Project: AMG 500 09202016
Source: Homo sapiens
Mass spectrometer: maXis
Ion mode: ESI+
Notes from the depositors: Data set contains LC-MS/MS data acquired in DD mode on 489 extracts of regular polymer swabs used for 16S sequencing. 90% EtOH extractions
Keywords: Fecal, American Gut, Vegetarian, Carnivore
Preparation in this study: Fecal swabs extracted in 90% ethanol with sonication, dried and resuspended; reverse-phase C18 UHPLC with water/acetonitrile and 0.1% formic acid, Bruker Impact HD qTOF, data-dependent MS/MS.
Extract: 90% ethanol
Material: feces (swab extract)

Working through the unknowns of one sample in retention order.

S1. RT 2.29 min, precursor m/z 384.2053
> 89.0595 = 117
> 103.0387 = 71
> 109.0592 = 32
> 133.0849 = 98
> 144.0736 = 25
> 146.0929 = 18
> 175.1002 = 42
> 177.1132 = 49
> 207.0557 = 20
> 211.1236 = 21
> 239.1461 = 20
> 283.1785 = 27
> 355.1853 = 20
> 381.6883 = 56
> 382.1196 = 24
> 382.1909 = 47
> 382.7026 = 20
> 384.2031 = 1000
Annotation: By mass alone: 103.0387 C4H7O3+, 89.0595 C4H9O2+. Often a marker: 89.0595 (polyethylene glycol unit); isomers are possible. No formula scored well. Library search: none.

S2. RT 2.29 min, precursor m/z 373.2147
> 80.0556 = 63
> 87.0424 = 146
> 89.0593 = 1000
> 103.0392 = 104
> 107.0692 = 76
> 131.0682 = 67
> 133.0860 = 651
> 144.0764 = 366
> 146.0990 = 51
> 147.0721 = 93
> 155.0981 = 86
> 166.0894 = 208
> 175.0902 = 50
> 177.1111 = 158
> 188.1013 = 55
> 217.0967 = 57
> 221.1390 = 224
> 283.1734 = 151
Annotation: Reads as magnesium adduct ion (MgC11H33N4O8+). Estimated probability 0.58.

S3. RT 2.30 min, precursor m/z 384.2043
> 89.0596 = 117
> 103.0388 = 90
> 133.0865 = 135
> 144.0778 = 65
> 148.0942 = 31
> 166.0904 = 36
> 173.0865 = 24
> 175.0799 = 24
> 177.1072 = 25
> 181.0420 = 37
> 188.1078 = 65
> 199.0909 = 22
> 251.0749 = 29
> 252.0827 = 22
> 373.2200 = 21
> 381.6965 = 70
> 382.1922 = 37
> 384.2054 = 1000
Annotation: By mass alone: 133.0865 C6H13O3+, 103.0388 C4H7O3+, 89.0596 C4H9O2+. Often a marker: 133.0865 (polyethylene glycol unit), 89.0596 (polyethylene glycol unit); isomers are possible. No formula scored well. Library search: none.

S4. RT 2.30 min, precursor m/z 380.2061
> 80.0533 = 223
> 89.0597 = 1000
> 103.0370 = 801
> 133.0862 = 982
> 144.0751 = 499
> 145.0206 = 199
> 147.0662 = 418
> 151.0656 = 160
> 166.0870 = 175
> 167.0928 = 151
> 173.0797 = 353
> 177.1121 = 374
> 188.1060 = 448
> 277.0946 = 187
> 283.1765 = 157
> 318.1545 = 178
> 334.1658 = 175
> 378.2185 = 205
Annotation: Ion formula probably C20H30NO6+.

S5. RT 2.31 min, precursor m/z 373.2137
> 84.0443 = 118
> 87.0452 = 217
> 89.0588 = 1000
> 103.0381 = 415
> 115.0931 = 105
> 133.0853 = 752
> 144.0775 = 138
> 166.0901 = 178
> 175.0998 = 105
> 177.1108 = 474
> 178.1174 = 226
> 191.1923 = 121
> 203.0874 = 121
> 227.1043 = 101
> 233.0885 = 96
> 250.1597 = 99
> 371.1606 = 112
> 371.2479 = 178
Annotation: By mass alone: 103.0381 C4H7O3+, 89.0588 C4H9O2+, 84.0443 C4H6NO+. Often a marker: 89.0588 (polyethylene glycol unit); isomers are possible. No formula scored well. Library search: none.

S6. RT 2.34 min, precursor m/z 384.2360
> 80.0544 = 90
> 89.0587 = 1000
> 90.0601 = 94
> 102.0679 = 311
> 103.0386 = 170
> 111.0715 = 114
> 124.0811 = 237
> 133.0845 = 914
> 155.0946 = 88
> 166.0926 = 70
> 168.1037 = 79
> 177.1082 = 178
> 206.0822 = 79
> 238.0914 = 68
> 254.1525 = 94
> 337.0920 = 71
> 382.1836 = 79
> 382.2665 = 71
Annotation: Ion formula probably C20H34NO6+. A better scan would help confirm this. Estimated probability 0.78.
Peak formulas, by exact mass: 89.0587 C4H9O2+; 103.0386 C4H7O3+; 254.1525 C17H20NO+

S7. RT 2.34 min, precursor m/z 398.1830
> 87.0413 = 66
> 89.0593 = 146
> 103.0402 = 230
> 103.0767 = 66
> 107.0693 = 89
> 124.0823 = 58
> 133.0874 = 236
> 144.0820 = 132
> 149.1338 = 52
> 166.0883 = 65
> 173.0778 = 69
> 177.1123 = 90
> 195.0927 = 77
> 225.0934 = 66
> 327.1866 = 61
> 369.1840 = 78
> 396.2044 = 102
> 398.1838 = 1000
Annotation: By mass alone: 107.0693 C4H11O3+, 89.0593 C4H9O2+. Often a marker: 89.0593 (polyethylene glycol unit); isomers are possible. No formula scored well. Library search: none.

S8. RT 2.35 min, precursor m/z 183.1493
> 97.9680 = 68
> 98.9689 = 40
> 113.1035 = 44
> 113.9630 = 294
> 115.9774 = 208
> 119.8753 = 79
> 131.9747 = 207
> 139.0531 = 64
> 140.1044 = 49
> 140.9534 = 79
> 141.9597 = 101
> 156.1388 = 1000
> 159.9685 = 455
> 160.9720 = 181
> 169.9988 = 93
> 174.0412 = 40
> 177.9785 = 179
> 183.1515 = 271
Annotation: C10H19N2O+; most likely C10H18N2O as [M+H]+. No structure assigned. Much of the strong signal is not assigned to this ion.

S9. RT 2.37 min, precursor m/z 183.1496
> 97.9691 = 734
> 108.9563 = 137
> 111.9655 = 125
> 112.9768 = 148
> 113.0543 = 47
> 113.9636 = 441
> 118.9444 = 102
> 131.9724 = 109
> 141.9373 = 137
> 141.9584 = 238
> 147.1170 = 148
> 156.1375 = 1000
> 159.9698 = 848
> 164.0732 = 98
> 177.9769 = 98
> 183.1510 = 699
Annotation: Losses from the precursor: HCN to 156.1375. No formula scored well. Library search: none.

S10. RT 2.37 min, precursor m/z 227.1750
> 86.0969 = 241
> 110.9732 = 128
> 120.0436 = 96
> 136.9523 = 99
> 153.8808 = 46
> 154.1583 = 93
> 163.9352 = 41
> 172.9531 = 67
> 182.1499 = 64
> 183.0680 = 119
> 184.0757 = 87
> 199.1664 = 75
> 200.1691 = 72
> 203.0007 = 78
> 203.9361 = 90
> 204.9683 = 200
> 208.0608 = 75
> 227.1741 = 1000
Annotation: By mass alone: 154.1583 C10H20N+, 86.0969 C5H12N+. No formula scored well. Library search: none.

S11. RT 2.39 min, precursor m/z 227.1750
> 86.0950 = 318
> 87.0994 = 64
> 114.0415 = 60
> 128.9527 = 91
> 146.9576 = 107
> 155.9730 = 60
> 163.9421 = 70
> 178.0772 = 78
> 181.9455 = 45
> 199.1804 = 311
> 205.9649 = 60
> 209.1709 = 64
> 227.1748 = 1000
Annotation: Ion formula probably C12H23N2O2+. A better scan would help confirm this.

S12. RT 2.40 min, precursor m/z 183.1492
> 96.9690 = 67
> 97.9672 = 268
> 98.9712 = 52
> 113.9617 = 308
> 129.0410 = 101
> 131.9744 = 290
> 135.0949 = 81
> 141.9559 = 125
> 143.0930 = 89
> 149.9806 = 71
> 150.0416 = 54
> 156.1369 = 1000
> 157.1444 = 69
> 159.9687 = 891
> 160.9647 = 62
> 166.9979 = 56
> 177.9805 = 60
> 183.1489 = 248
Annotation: Composition C10H19N2O+; not identified further. A better scan would help confirm this. Much of the strong signal is not assigned to this ion.

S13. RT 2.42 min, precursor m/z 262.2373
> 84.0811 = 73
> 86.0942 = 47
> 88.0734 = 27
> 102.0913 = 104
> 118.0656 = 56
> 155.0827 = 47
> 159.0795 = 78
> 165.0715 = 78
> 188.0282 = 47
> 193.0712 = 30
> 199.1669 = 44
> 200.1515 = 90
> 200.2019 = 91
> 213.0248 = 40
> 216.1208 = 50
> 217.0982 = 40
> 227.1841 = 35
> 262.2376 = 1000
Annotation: Ion formula probably C14H32NO3+.

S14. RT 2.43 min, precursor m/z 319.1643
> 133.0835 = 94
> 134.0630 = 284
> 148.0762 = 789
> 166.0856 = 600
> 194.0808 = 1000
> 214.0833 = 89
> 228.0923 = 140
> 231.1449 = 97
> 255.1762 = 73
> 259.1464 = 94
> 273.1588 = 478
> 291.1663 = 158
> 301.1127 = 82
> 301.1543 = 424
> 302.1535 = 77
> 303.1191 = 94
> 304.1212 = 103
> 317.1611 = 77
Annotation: C17H23N2O4+; most likely C17H22N2O4 as [M+H]+. No structure assigned. A better scan would help confirm this. Estimated probability 0.77.
Peak formulas, by exact mass: 148.0762 C9H10NO+; 166.0856 C9H12NO2+; 194.0808 C10H12NO3+; 273.1588 C16H21N2O2+ (loss of CH2O2); 301.1543 C17H21N2O3+ (loss of H2O)
Possible structures for C17H22N2O4 [M+H]+ (probability): CCc1c(Cc2[nH]c(C(=O)O)c(C)c2CC)[nH]c(C(=O)O)c1C, p=0.31; CCc1c(Cc2[nH]c(C(=O)O)c(CC)c2C)[nH]c(C(=O)O)c1C, p=0.03; not listed, p=0.66

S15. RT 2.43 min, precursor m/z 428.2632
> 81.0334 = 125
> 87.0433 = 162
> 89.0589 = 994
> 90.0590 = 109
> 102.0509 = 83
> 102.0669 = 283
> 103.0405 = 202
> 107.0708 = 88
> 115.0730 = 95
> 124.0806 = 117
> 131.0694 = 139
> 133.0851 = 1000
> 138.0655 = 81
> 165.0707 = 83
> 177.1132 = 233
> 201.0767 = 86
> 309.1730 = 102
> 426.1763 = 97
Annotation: Ion formula probably C22H38NO7+. Estimated probability 0.58.
Peak formulas, by exact mass: 81.0334 C5H5O+; 87.0433 C4H7O2+; 89.0589 C4H9O2+; 103.0405 C7H5N+•; 107.0708 C4H11O3+; 131.0694 C6H11O3+; 133.0851 C6H13O3+; 309.1730 C20H23NO2+•
